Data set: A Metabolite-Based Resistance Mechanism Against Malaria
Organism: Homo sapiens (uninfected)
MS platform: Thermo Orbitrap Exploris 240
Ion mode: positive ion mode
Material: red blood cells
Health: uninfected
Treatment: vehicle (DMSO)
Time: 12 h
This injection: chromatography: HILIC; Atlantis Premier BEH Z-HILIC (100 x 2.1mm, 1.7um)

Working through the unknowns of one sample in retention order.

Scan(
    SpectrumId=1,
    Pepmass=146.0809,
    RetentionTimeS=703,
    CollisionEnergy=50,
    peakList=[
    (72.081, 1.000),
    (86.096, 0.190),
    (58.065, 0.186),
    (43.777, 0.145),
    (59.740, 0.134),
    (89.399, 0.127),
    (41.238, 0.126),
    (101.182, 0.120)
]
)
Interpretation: Neutral losses: C2H2O3 to 72.081. Assigned ions: 72.081 C4H10N+, 58.065 C3H8N+. Likely formula C6H11NO3 ([M+H]+, ion C6H12NO3+). Likely class: Carboxylic acids and derivatives. The spectrum may be mixed.

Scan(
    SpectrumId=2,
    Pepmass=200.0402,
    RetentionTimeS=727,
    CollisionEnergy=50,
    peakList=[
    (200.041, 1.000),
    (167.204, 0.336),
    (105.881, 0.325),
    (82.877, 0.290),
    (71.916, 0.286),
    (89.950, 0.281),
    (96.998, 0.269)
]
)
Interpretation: Reads as inorganic or metal-containing ion.

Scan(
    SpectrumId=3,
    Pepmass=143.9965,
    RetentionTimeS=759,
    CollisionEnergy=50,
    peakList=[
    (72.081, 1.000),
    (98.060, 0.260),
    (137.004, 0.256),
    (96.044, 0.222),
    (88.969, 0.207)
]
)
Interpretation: No formula scored well. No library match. The spectrum may be mixed.

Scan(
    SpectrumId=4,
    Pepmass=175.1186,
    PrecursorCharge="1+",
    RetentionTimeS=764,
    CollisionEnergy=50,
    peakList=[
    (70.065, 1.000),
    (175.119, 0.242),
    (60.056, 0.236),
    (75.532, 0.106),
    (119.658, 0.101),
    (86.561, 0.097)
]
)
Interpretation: Tentatively Arginine, NC(N)=NCCCC(N)C(=O)O or a related isomer (C6H14N4O2, [M+H]+). Likely class: Carboxylic acids and derivatives.
Structure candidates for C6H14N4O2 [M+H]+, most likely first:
Arginine, NC(N)=NCCCC(N)C(=O)O (0.37)
none of these (0.63)

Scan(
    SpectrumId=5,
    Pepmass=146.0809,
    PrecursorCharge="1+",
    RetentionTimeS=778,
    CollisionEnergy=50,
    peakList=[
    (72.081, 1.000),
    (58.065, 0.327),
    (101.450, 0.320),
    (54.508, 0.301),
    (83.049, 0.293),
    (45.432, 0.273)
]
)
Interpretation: Neutral losses: C2H2O3 to 72.081. Likely formula C6H11NO3 ([M+H]+, ion C6H12NO3+).

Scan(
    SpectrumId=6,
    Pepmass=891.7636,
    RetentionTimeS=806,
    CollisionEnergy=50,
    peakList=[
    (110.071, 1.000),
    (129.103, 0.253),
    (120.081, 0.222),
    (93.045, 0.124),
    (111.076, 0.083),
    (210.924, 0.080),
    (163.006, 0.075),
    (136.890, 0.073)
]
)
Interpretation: By mass alone: 120.081 C8H10N+, 110.071 C5H8N3+, 93.045 C5H5N2+. No formula scored well. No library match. The spectrum may be mixed.

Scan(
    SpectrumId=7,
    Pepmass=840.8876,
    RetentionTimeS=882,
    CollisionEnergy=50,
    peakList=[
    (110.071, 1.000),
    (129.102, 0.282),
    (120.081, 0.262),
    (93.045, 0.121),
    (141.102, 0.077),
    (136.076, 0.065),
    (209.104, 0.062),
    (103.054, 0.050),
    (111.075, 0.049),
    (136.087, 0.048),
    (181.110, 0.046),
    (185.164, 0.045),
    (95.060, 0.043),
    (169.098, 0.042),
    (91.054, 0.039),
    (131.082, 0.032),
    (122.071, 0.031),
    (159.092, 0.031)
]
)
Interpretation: By mass alone: 141.102 C7H13N2O+, 129.102 C6H13N2O+, 120.081 C8H10N+, 110.071 C5H8N3+, 93.045 C5H5N2+. No formula scored well. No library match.

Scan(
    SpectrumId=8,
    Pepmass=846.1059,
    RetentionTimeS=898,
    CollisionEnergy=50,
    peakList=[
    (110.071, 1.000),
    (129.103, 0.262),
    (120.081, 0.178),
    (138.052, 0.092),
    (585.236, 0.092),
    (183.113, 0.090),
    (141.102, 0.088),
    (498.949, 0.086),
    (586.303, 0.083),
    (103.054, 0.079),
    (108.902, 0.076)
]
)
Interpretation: By mass alone: 141.102 C7H13N2O+, 120.081 C8H10N+, 110.071 C5H8N3+, 103.054 C8H7+. No formula scored well. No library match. The spectrum may be mixed.

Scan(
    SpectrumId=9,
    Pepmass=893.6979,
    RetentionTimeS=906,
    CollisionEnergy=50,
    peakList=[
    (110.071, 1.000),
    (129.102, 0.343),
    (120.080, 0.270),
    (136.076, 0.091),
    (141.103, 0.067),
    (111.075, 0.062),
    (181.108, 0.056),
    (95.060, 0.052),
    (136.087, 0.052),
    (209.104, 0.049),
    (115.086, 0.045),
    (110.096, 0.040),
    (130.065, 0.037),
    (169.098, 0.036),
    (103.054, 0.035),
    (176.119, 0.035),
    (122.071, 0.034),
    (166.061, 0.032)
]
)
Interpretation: By mass alone: 141.103 C7H13N2O+, 136.076 C8H10NO+, 129.102 C6H13N2O+, 120.080 C8H10N+, 110.071 C5H8N3+. No formula scored well. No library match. The spectrum may be mixed.

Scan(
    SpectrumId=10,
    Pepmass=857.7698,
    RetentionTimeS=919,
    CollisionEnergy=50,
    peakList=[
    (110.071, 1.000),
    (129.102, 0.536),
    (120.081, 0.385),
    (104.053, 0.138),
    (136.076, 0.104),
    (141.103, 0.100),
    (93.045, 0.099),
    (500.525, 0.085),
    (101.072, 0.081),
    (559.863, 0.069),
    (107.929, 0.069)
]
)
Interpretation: By mass alone: 129.102 C6H13N2O+, 120.081 C8H10N+, 110.071 C5H8N3+, 93.045 C5H5N2+. No formula scored well. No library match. The spectrum may be mixed.

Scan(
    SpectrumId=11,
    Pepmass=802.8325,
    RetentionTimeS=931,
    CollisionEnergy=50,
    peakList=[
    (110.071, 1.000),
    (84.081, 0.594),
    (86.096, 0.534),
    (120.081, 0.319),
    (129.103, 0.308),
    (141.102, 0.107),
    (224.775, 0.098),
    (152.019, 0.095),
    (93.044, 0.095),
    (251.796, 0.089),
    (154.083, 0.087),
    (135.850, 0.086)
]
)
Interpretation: By mass alone: 129.103 C6H13N2O+, 120.081 C8H10N+, 110.071 C5H8N3+, 86.096 C5H12N+, 84.081 C5H10N+. No formula scored well. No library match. The spectrum may be mixed.

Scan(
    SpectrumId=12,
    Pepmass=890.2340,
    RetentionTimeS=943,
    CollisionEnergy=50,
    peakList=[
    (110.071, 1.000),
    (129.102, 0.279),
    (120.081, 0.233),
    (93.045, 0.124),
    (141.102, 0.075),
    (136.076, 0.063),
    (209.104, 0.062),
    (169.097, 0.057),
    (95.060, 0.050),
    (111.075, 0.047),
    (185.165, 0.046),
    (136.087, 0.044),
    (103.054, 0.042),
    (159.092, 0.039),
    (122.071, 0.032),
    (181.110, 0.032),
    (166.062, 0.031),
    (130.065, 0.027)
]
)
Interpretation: By mass alone: 141.102 C7H13N2O+, 129.102 C6H13N2O+, 120.081 C8H10N+, 110.071 C5H8N3+, 93.045 C5H5N2+. No formula scored well. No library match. The spectrum may be mixed.

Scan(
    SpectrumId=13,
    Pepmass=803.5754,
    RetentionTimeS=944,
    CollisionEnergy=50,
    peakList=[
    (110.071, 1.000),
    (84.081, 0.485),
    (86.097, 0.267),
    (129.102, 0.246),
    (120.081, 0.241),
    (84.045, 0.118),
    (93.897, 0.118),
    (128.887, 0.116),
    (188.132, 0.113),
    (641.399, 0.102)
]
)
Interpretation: By mass alone: 129.102 C6H13N2O+, 110.071 C5H8N3+, 86.097 C5H12N+, 84.081 C5H10N+, 84.045 C4H6NO+. No formula scored well. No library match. The spectrum may be mixed.

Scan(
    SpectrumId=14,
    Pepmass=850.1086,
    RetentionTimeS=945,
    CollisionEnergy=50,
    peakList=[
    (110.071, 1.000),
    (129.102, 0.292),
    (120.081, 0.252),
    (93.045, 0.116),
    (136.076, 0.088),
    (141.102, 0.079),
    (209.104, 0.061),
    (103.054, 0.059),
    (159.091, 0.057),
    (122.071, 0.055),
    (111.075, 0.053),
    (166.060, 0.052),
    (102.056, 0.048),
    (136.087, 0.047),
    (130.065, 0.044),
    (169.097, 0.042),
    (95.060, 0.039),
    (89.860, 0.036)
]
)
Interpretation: By mass alone: 136.076 C8H10NO+, 129.102 C6H13N2O+, 120.081 C8H10N+, 110.071 C5H8N3+, 93.045 C5H5N2+. No formula scored well. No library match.

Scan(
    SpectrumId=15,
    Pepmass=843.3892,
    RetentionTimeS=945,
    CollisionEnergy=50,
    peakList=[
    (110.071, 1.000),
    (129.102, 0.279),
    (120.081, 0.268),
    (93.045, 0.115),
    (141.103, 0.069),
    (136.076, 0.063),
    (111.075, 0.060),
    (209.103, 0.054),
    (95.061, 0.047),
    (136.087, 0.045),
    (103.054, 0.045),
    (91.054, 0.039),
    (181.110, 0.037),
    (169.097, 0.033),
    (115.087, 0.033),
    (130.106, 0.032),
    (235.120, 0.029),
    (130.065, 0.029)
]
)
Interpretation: By mass alone: 136.076 C8H10NO+, 129.102 C6H13N2O+, 120.081 C8H10N+, 110.071 C5H8N3+, 93.045 C5H5N2+. No formula scored well. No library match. The spectrum may be mixed.
